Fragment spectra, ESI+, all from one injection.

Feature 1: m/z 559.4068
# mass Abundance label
74.097 511 C4H12N+
86.061 131 C4H8NO+
96.081 235 C6H10N+
101.060 229 C5H9O2+
114.092 999 C6H12NO+
214.144 463 C11H20NO3+
228.159 159
327.228 462 C17H31N2O4+
454.293 239 C25H42O7+•
486.314 233
ID: Best ion formula, uncertain: C28H55N4O7+. This ion alone may not settle the call. Estimated probability 0.57. Elutes at 306 s.

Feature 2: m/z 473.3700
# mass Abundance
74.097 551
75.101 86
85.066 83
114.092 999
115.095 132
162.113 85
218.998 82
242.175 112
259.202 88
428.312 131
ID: Candidate ion formulas, none certain: C24H49N4O5+ (score 0.30, explains 58%). Fragments with one fitting formula: 162.113 C7H16NO3+, 114.092 C6H12NO+, 74.097 C4H12N+. Elutes at 311 s.

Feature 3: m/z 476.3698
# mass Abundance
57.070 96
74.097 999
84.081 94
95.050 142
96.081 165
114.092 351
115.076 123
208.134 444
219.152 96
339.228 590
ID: Fragments with one fitting formula: 115.076 C6H11O2+, 114.092 C6H12NO+, 96.081 C6H10N+, 95.050 C6H7O+, 84.081 C5H10N+, 74.097 C4H12N+, 57.070 C4H9+. Elutes at 314 s.

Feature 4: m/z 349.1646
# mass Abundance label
114.092 999
171.117 290 C13H15+
185.096 250 C13H13O+
199.112 280 C14H15O+
215.107 275 C14H15O2+
229.122 306
243.139 346 C16H19O2+
271.132 262
285.149 301 C18H21O3+ (loss of CH2O2 + H2O)
303.158 257
ID: Ion C19H25O6+, likely [M+H]+ of C19H24O6; structure open. Estimated probability 0.87. Elutes at 316 s.

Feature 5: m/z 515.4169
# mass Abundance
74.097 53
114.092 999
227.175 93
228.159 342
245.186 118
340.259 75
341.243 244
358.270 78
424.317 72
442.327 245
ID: Fragments with one fitting formula: 114.092 C6H12NO+, 74.097 C4H12N+. Elutes at 319 s.

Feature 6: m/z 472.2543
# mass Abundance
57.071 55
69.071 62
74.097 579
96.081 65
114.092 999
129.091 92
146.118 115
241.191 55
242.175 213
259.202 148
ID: Fragments with one fitting formula: 129.091 C7H13O2+, 114.092 C6H12NO+, 96.081 C6H10N+, 74.097 C4H12N+, 57.071 C4H9+. Elutes at 336 s.

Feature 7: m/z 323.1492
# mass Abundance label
59.050 283 C3H7O+
69.070 184 C5H9+
95.086 270 C7H11+
96.081 217
114.092 999
119.086 184 C9H11+
171.117 222 C13H15+
199.112 188 C14H15O+
203.107 249 C13H15O2+
231.138 199 C15H19O2+ (loss of C2H4O4)
ID: Ion C17H23O6+, likely [M+H]+ of C17H22O6; structure open. Estimated probability 0.87. Elutes at 342 s.

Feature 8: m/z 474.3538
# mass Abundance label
69.071 45 C5H9+
74.097 134 C4H12N+
114.092 841 C6H12NO+
129.091 79 C7H13O2+
146.118 132 C7H16NO2+
241.191 50 C13H25N2O2+
242.175 999 C13H24NO3+
259.202 75 C13H27N2O3+
369.238 174
401.264 230
ID: Ion C24H48N3O6+, likely [M+NH4]+ of C24H44N2O6; structure open. Estimated probability 0.70. Elutes at 344 s.

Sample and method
Source given for the study: environmental samples
Mass spectrometer: Q Exactive HF
Preparation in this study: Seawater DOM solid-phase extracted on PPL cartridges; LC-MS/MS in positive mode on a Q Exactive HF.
Sample: extract: PPL solid-phase extraction; setting: ocean cast 43; method: LC-MS/MS positive mode, Q Exactive HF; material: seawater dissolved organic matter
Data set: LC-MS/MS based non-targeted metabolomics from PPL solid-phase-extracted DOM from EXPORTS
Tags: DOM, LC-MS/MS
MassIVE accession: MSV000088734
